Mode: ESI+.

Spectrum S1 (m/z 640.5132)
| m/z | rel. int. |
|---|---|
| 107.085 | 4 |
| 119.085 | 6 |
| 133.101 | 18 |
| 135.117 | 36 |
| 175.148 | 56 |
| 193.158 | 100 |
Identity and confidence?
Candidate ion formulas, none certain: C37H70NO7+ (score 0.86, explains 95%). Under C37H70NO7+: fragment formulas: 193.158 C13H21O+, 175.148 C13H19+, 135.117 C10H15+, 133.101 C10H13+, 119.085 C9H11+, 107.085 C8H11+. Retention time: 20.6 min.

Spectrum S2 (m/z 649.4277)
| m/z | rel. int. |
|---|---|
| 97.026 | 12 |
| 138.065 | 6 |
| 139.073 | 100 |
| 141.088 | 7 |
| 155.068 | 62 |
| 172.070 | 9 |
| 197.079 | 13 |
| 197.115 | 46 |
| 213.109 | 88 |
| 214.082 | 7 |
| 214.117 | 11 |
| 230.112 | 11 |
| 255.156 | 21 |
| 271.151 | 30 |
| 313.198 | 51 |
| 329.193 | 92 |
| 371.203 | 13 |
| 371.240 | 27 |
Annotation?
Tentative composition C35H62NaO9+. Confidence 0.53. Retention time: 20.9 min.
Annotated peaks: 371.240 C18H36NaO6+; 371.203 C17H32NaO7+; 329.193 C15H30NaO6+; 313.198 C15H30NaO5+; 271.151 C12H24NaO5+; 255.156 C12H24NaO4+; 213.109 C9H18NaO4+; 197.115 C9H18NaO3+; 197.079 C8H14NaO4+; 155.068 C6H12NaO3+; 141.088 C6H14NaO2+; 139.073 C6H12NaO2+; 97.026 C3H6NaO2+

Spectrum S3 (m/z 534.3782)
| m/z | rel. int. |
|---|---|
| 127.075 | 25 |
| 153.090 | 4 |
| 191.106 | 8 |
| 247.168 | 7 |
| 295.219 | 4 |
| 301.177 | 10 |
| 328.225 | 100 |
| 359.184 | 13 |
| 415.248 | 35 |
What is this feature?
Tentative composition C31H52NO6+. This ion alone may not settle the call. Retention time: 20.8 min.

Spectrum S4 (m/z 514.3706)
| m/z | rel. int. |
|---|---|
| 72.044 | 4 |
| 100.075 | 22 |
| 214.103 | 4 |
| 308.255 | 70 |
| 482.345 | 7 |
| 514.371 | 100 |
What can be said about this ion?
Ion C26H53NNaO7+, likely [M+Na]+ of C26H53NO7; structure open. A better scan would help confirm this. Confidence 0.82. Retention time: 21.0 min.
Annotated peaks: 514.371 precursor; 482.345 C25H49NNaO6+ (loss of CH4O); 308.255 C17H35NNaO2+; 100.075 C5H10NO+; 72.044 C3H6NO+

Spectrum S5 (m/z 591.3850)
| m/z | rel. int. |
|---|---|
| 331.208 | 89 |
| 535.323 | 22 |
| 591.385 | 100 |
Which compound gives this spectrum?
Ion C32H56NaO8+, likely [M+Na]+ of C32H56O8; structure open. A better scan would help confirm this. Confidence 0.74. Retention time: 21.0 min.
Annotated peaks: 591.385 precursor; 535.323 C28H48NaO8+ (loss of C4H8); 331.208 C15H32NaO6+

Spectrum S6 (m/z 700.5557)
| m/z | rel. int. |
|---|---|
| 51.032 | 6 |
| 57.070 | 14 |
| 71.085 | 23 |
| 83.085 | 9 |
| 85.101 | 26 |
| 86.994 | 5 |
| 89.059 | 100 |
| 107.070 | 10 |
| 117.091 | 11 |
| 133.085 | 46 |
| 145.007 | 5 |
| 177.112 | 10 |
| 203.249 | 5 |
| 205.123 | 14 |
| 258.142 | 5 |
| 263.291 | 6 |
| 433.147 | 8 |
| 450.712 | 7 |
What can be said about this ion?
Tentatively CCCCCCCCCCCCCCCCOCCOCCOCCOCCOCCOCCOCCOCCOCCOCCO or a related isomer (C36H74O11, [M+NH4]+). Class: Organooxygen compounds. Confidence 0.53. Retention time: 21.6 min.
Annotated peaks: 205.123 C13H17O2+; 177.112 C8H17O4+; 133.085 C6H13O3+; 117.091 C6H13O2+; 107.070 C4H11O3+; 89.059 C4H9O2+; 85.101 C6H13+; 83.085 C6H11+; 71.085 C5H11+; 57.070 C4H9+
Ranked candidates for C36H74O11 [M+NH4]+: 0.53 CCCCCCCCCCCCCCCCOCCOCCOCCOCCOCCOCCOCCOCCOCCOCCO; 0.47 none of these

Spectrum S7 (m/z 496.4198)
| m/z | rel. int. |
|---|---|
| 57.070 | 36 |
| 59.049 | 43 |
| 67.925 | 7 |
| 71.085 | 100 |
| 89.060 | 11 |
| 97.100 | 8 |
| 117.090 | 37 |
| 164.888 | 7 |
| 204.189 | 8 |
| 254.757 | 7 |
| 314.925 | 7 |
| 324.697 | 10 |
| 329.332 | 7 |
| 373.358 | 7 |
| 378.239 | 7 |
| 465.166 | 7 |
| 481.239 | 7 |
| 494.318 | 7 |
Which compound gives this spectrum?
Tentatively 3,6,9,12,15,18-Hexaoxadotriacontan-1-ol, CCCCCCCCCCCCCCOCCOCCOCCOCCOCCOCCO or a related isomer (C26H54O7, [M+NH4]+). Class: Organooxygen compounds. A better scan would help confirm this. Confidence 0.53. Retention time: 20.7 min.
Annotated peaks: 117.090 C6H13O2+; 97.100 C7H13+; 71.085 C5H11+; 59.049 C3H7O+; 57.070 C4H9+
Ranked candidates for C26H54O7 [M+NH4]+: 0.53 3,6,9,12,15,18-Hexaoxadotriacontan-1-ol, CCCCCCCCCCCCCCOCCOCCOCCOCCOCCOCCO; 0.47 none of these

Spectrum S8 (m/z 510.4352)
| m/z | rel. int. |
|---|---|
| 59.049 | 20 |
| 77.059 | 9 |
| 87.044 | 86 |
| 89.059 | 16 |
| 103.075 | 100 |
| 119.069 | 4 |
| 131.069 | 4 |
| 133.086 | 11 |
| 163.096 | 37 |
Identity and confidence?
Ion C27H60NO7+, likely [M+NH4]+ of C27H56O7; structure open. Class: Organooxygen compounds. Confidence 0.84. Retention time: 21.5 min.
Annotated peaks: 163.096 C7H15O4+; 131.069 C6H11O3+; 119.069 C5H11O3+; 103.075 C5H11O2+; 87.044 C4H7O2+; 77.059 C3H9O2+; 59.049 C3H7O+

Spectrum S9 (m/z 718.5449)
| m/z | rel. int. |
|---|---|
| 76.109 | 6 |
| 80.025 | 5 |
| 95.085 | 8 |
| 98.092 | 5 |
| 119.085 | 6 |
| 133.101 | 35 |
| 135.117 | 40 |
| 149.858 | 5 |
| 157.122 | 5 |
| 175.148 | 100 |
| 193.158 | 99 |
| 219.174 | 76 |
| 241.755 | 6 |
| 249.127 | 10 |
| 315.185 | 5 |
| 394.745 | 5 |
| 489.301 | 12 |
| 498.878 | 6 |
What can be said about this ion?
Candidate ion formulas, none certain: C39H76NO10+ (score 0.81, explains 69%). The first would be C39H75NO10 as [M+H]+. Under C39H76NO10+: main product ions: 249.127 C18H17O+, 219.174 C15H23O+, 193.158 C13H21O+, 175.148 C13H19+, 157.122 C9H17O2+, 135.117 C10H15+, 133.101 C10H13+, 119.085 C9H11+, 95.085 C7H11+. Retention time: 21.0 min.

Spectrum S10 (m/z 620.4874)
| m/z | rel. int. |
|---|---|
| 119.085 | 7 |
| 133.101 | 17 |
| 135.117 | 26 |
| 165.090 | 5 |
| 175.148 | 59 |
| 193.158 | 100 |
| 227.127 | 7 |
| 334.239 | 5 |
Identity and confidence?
Candidate ion formulas, none certain: C37H66NO6+ (score 0.84, explains 82%). Under C37H66NO6+: main product ions: 227.127 C12H19O4+, 193.158 C13H21O+, 175.148 C13H19+, 165.090 C10H13O2+, 135.117 C10H15+, 133.101 C10H13+, 119.085 C9H11+. Retention time: 21.4 min.

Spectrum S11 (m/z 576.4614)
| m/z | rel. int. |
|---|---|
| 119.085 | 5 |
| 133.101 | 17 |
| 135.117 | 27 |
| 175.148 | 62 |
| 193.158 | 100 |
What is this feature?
Candidate ion formulas, none certain: C35H62NO5+ (score 0.89, explains 82%). The first would be C35H58O5 as [M+NH4]+. Under C35H62NO5+: main product ions: 193.158 C13H21O+, 175.148 C13H19+, 135.117 C10H15+, 133.101 C10H13+, 119.085 C9H11+. Retention time: 21.5 min.

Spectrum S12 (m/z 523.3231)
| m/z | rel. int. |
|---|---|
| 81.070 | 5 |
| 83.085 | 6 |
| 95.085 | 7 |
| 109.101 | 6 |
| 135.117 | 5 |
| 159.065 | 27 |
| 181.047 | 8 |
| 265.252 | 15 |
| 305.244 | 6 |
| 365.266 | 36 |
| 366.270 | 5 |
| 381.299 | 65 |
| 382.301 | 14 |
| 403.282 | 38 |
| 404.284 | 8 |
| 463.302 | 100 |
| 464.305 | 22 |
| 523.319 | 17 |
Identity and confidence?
Tentatively 2,3-diacetyloxypropyl 12-acetyloxyoctadecanoate, CCCCCCC(CCCCCCCCCCC(=O)OCC(COC(C)=O)OC(C)=O)OC(C)=O or a related isomer (C27H48O8, [M+Na]+). Confidence 0.51. Retention time: 21.4 min.
Annotated peaks: 523.319 precursor; 463.302 C25H44NaO6+ (loss of C2H4O2); 403.282 C23H40NaO4+ (loss of C4H8O4); 381.299 C23H41O4+ (loss of C4H7NaO4); 365.266 C20H38NaO4+ (loss of C7H10O4); 305.244 C18H34NaO2+; 265.252 C18H33O+; 181.047 C7H10NaO4+; 159.065 C7H11O4+; 135.117 C10H15+; 109.101 C8H13+; 95.085 C7H11+; 83.085 C6H11+; 81.070 C6H9+
Ranked candidates for C27H48O8 [M+Na]+: 0.37 2,3-diacetyloxypropyl 12-acetyloxyoctadecanoate, CCCCCCC(CCCCCCCCCCC(=O)OCC(COC(C)=O)OC(C)=O)OC(C)=O; 0.07 1,3-diacetyloxypropan-2-yl 12-acetyloxyoctadecanoate, CCCCCCC(CCCCCCCCCCC(=O)OC(COC(C)=O)COC(C)=O)OC(C)=O; 0.06 CCCCCCCC(CCCCCCCCCC(=O)OCC(COC(C)=O)OC(C)=O)OC(C)=O; 0.03 2,3-diacetyloxypropyl 3-acetyloxyoctadecanoate, CCCCCCCCCCCCCCCC(CC(=O)OCC(COC(C)=O)OC(C)=O)OC(C)=O; 0.47 none of these

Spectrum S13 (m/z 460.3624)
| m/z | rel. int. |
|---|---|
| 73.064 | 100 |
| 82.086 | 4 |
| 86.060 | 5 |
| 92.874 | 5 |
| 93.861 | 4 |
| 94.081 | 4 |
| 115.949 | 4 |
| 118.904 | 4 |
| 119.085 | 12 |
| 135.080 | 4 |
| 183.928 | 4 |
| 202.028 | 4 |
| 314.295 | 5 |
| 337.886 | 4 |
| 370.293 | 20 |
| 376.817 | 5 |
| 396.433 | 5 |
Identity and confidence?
Tentative composition C25H50NO6+. Confidence 0.81. Retention time: 21.0 min.
Annotated peaks: 370.293 C21H40NO4+ (loss of C4H10O2); 135.080 C9H11O+; 119.085 C9H11+; 86.060 C4H8NO+; 73.064 C4H9O+

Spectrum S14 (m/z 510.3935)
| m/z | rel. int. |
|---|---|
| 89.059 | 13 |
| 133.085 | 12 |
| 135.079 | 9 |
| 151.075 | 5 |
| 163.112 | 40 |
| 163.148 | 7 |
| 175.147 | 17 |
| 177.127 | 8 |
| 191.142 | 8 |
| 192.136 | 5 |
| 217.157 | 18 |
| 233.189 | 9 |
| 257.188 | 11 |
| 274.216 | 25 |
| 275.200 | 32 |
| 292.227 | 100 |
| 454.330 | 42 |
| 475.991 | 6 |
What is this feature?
Ion C33H52NO3+, likely [M+H]+ of C33H51NO3; structure open. Confidence 0.80. Retention time: 21.3 min.
Annotated peaks: 454.330 C29H44NO3+ (loss of C4H8); 292.227 C18H30NO2+; 275.200 C18H27O2+; 274.216 C18H28NO+; 233.189 C16H25O+; 191.142 C13H19O+; 177.127 C12H17O+; 175.147 C13H19+; 163.148 C12H19+; 163.112 C11H15O+; 151.075 C9H11O2+; 135.079 C9H11O+

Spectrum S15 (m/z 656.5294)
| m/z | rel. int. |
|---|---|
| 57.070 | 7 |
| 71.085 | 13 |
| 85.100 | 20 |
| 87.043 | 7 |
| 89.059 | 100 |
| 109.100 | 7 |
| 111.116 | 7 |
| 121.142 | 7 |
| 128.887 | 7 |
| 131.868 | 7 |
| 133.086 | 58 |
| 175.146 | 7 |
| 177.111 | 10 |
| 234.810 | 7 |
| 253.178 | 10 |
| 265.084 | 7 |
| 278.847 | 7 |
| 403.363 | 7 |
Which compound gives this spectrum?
Tentatively CCCCCCCCCCCCCCCCOCCOCCOCCOCCOCCOCCOCCOCCOCCO or a related isomer (C34H70O10, [M+NH4]+). Class: Organooxygen compounds. Confidence 0.60. Retention time: 21.6 min.
Annotated peaks: 111.116 C8H15+; 109.100 C8H13+; 87.043 C4H7O2+; 85.100 C6H13+; 71.085 C5H11+; 57.070 C4H9+
Ranked candidates for C34H70O10 [M+NH4]+: 0.60 CCCCCCCCCCCCCCCCOCCOCCOCCOCCOCCOCCOCCOCCOCCO; 0.40 none of these

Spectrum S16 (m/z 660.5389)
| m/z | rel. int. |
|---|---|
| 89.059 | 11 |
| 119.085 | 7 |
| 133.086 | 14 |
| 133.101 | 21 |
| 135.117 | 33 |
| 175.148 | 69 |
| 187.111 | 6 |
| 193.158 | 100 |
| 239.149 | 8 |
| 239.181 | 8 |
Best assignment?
Candidate ion formulas, none certain: C37H74NO8+ (score 0.52, explains 80%). Under C37H74NO8+: fragment formulas: 239.149 C10H23O6+, 193.158 C13H21O+, 187.111 C13H15O+, 175.148 C13H19+, 135.117 C10H15+, 133.101 C10H13+, 119.085 C9H11+. Retention time: 21.6 min.

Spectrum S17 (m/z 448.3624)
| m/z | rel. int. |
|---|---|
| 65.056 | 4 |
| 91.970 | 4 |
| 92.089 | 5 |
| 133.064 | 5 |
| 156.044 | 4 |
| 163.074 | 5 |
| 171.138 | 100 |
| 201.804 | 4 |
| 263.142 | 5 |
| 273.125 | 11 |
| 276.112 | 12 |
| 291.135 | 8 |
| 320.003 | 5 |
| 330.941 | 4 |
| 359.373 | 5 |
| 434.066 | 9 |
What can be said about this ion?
The ion is C24H50NO6+. A better scan would help confirm this. Confidence 0.98. Retention time: 20.8 min.
Annotated peaks: 171.138 C10H19O2+; 133.064 C9H9O+

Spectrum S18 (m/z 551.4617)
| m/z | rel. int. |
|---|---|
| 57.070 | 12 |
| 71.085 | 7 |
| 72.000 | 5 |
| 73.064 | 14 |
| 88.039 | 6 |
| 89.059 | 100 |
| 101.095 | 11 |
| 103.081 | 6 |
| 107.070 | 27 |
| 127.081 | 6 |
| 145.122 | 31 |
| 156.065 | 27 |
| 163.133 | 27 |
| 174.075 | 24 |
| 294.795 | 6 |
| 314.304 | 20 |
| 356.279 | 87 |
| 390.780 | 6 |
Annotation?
By mass alone: 163.133 C8H19O3+, 156.065 C7H10NO3+, 145.122 C8H17O2+, 107.070 C4H11O3+, 89.059 C4H9O2+, 73.064 C4H9O+, 71.085 C5H11+, 57.070 C4H9+. Candidate ion formulas, none certain: C29H63N2O7+ (score 0.12, explains 61%). Retention time: 21.4 min.

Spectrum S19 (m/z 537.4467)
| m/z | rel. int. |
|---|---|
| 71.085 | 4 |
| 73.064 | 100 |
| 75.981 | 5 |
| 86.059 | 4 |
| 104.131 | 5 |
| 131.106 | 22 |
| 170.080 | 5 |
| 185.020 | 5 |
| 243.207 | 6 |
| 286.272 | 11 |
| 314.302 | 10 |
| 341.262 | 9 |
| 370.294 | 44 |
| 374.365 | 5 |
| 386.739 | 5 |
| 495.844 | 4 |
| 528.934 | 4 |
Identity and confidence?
Tentative composition C28H61N2O7+. This ion alone may not settle the call. Confidence 0.56. Retention time: 21.0 min.
Annotated peaks: 243.207 C13H27N2O2+; 170.080 C8H12NO3+; 131.106 C7H15O2+; 86.059 C4H8NO+; 73.064 C4H9O+; 71.085 C5H11+

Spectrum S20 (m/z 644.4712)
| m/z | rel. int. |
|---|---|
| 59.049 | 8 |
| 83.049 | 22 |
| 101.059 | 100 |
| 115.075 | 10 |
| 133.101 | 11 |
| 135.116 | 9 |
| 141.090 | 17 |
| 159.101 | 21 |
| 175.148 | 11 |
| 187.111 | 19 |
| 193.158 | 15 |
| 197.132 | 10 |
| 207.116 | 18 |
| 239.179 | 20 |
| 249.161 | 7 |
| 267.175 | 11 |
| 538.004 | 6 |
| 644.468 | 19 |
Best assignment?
By mass alone: 141.090 C8H13O2+, 133.101 C10H13+, 115.075 C6H11O2+, 101.059 C5H9O2+, 83.049 C5H7O+, 59.049 C3H7O+. Retention time: 21.6 min.

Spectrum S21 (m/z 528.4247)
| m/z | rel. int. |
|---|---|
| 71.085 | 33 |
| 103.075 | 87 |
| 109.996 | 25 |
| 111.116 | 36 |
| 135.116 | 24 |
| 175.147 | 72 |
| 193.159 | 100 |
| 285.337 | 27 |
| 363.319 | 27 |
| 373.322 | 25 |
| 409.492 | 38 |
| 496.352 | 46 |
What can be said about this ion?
By mass alone: 135.116 C10H15+, 71.085 C5H11+. Retention time: 21.5 min.

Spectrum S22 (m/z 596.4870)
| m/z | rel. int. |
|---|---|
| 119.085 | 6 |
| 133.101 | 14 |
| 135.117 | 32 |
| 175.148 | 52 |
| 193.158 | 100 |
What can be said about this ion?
Ion C35H66NO6+, likely [M+NH4]+ of C35H62O6; structure open. Confidence 0.85. Retention time: 20.7 min.
Annotated peaks: 193.158 C13H21O+; 175.148 C13H19+; 135.117 C10H15+; 133.101 C10H13+; 119.085 C9H11+

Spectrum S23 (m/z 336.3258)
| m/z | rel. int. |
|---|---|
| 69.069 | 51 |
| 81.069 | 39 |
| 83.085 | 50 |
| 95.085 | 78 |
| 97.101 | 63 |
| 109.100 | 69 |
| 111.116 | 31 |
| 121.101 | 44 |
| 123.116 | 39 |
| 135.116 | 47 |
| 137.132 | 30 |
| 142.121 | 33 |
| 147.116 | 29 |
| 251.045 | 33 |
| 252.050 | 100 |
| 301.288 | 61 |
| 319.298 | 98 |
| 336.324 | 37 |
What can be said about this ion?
The ion is C22H42NO+. Confidence 0.93. Retention time: 21.6 min.
Annotated peaks: 336.324 precursor; 319.298 C22H39O+ (loss of NH3); 301.288 C22H37+ (loss of H2O + NH3); 147.116 C11H15+ (loss of C11H27NO); 137.132 C10H17+ (loss of C12H25NO); 135.116 C10H15+; 123.116 C9H15+; 121.101 C9H13+; 111.116 C8H15+; 109.100 C8H13+; 97.101 C7H13+; 95.085 C7H11+; 83.085 C6H11+; 81.069 C6H9+; 69.069 C5H9+

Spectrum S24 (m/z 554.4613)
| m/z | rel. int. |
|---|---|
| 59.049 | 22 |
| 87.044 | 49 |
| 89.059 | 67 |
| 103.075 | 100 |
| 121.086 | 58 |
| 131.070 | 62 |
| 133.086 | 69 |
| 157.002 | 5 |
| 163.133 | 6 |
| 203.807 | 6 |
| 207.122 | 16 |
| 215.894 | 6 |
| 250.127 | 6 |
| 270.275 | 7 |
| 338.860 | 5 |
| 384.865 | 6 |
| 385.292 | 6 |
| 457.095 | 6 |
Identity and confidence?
Ion C29H64NO8+, likely [M+NH4]+ of C29H60O8; structure open. A better scan would help confirm this. Confidence 0.90. Retention time: 21.4 min.
Annotated peaks: 207.122 C9H19O5+; 163.133 C8H19O3+; 131.070 C6H11O3+; 121.086 C5H13O3+; 103.075 C5H11O2+; 87.044 C4H7O2+; 59.049 C3H7O+
Ranked candidates for C29H60O8 [M+NH4]+: 0.49 CCCCCCCCCCCCCCCOCCOCCOCCOCCOCCOCCOCCO; 0.03 CC(C)CCCC(C)CCCC(C)CCOCCOCCOCCOCCOCCOCCOCCO; 0.48 none of these

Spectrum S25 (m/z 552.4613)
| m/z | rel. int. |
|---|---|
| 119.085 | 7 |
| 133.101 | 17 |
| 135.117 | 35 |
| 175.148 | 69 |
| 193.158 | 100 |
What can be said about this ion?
Ion C33H62NO5+, likely [M+NH4]+ of C33H58O5; structure open. Confidence 0.77. Retention time: 20.8 min.
Annotated peaks: 193.158 C13H21O+; 175.148 C13H19+; 135.117 C10H15+; 133.101 C10H13+; 119.085 C9H11+

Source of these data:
Source given for the study: environmental samples
Instrument: Q Exactive
Preparation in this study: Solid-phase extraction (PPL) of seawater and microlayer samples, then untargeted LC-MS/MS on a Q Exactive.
This injection: setting: seaspray mesocosm; extract: solid-phase extraction (PPL); material: filter
Title: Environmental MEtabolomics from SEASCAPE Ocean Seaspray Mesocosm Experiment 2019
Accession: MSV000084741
